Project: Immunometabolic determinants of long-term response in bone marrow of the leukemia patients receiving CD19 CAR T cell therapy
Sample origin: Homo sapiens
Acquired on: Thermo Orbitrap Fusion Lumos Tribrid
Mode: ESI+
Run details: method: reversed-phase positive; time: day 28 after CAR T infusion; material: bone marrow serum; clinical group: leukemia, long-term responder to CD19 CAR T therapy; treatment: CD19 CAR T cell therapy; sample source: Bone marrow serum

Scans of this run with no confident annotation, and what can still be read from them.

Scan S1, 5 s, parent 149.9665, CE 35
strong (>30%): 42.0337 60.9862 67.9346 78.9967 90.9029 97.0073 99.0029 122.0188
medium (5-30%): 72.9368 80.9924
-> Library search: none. No confident formula.

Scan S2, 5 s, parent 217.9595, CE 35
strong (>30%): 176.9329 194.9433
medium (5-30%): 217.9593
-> Likely inorganic or metal-containing ion.

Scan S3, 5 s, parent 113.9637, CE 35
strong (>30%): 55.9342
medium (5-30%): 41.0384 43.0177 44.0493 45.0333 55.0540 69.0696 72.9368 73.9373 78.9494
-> Probably not a sample metabolite as such: iron adduct ion, FeC2H4NO+. This scan alone may not settle the call.
